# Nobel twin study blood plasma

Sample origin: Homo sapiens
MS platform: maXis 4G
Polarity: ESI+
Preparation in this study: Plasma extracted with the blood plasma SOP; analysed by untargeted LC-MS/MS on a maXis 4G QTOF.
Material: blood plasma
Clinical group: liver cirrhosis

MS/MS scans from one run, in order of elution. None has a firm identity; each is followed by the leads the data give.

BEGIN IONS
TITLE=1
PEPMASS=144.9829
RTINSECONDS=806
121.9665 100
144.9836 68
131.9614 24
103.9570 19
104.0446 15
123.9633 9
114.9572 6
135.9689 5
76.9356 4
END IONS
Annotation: Reads as inorganic or metal-containing ion.

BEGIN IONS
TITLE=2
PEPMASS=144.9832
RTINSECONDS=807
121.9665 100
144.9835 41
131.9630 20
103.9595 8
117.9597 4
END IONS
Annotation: Reads as inorganic or metal-containing ion.

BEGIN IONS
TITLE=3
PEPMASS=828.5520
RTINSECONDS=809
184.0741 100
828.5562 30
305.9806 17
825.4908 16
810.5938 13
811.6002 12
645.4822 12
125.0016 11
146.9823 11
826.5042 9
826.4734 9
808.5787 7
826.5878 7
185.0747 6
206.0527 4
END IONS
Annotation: Likely the lipid PC 40:9 (C48H78NO8P, [M+H]+).
Annotated peaks: 184.0741: C5H15NO4P+ | 828.5562: C48H79NO8P+ (precursor)

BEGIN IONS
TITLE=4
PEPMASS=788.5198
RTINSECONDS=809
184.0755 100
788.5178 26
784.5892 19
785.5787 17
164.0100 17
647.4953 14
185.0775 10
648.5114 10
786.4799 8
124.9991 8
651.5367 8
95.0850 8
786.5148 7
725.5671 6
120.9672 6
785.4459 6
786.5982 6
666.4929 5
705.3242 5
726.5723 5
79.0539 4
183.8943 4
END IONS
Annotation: Best ion formula, uncertain: C43H76NNaO8P+.
Annotated peaks: 79.0539: C6H7+ | 95.0850: C7H11+ | 184.0755: C12H10NO+

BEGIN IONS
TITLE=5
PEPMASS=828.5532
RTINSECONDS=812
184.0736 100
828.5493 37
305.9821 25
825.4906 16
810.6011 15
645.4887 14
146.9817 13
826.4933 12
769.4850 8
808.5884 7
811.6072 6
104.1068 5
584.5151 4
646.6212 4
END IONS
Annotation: Likely the lipid PC 40:9 (C48H78NO8P, [M+H]+).
Annotated peaks: 104.1068: C5H14NO+ | 184.0736: C5H15NO4P+ | 584.5151: C35H71NO3P+ | 769.4850: C45H70O8P+ | 828.5493: C48H79NO8P+ (precursor)

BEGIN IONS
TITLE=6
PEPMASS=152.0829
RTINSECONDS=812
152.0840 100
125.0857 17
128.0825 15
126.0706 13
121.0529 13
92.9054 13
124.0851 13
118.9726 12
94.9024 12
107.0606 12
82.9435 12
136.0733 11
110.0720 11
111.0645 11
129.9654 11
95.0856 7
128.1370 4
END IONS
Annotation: Neutral losses: C2H2O to 110.0720, CH3NO to 107.0606. Small ions: 107.0606 C6H7N2+, 95.0856 C7H11+. Formula: undetermined. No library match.

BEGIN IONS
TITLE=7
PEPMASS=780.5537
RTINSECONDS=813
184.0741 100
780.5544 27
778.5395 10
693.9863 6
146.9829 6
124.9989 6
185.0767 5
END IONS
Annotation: Ion C44H79NO8P+, likely [M+H]+ of C44H78NO8P; structure open. A better scan would help confirm this.
Annotated peaks: 184.0741: C5H15NO4P+ | 780.5544: C44H79NO8P+ (precursor)

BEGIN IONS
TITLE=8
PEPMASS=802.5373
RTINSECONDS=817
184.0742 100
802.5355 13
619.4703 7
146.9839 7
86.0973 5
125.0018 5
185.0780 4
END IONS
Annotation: Best ion formula, uncertain: C44H78NNaO8P+.
Annotated peaks: 86.0973: C5H12N+ | 146.9839: C4H4O4P+ | 802.5355: C44H78NNaO8P+ (precursor)

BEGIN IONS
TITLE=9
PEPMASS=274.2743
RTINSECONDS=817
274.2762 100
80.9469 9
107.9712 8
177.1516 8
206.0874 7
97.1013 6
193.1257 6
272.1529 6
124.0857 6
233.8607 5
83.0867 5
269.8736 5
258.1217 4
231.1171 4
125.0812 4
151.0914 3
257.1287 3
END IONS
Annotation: Best ion formula, uncertain: C16H36NO2+. A better scan would help confirm this.

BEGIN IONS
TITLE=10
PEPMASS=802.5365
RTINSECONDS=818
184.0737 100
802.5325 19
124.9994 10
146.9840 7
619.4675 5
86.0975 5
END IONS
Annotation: Best ion formula, uncertain: C44H78NNaO8P+. Class: Glycerophospholipids.
Annotated peaks: 86.0975: C5H12N+ | 146.9840: C4H4O4P+ | 802.5325: C44H78NNaO8P+ (precursor)

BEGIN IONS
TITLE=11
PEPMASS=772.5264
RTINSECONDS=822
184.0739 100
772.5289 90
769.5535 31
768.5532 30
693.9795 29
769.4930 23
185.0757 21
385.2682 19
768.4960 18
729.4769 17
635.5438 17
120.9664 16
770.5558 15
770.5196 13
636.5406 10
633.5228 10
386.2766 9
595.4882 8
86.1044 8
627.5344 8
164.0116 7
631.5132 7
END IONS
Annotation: Best ion formula, uncertain: C45H75NO7P+. A better scan would help confirm this.

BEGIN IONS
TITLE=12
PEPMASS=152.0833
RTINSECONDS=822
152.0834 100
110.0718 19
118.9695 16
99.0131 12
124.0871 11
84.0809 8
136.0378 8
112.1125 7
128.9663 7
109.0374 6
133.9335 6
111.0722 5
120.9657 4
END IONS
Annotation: Neutral losses: C2H2O to 110.0718. Small ions: 124.0871 C6H10N3+, 84.0809 C5H10N+. Possible markers: 84.0809 (lysine or pipecolate immonium). Formula: undetermined. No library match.

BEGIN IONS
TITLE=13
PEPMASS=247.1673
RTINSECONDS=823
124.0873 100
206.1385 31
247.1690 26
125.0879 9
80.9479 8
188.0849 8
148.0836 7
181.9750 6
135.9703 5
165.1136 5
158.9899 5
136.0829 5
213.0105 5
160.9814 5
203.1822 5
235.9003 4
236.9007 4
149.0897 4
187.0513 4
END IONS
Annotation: Best ion formula, uncertain: C12H19N6+. A better scan would help confirm this.
Annotated peaks: 124.0873: C6H10N3+ | 165.1136: C8H13N4+ | 247.1690: C12H19N6+ (precursor)

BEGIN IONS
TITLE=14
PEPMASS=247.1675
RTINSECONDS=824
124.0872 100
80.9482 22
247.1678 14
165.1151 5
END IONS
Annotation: Ion formula C12H19N6+; adduct and structure open. A better scan would help confirm this.
Annotated peaks: 124.0872: C6H10N3+ | 247.1678: C12H19N6+ (precursor)

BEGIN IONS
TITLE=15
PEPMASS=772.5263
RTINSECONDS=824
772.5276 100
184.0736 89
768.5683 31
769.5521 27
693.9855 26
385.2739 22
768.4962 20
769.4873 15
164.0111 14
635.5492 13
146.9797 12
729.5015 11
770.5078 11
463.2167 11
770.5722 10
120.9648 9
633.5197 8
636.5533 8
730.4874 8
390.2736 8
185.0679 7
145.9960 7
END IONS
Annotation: Best ion formula, uncertain: C43H76NNaO7P+. A better scan would help confirm this.
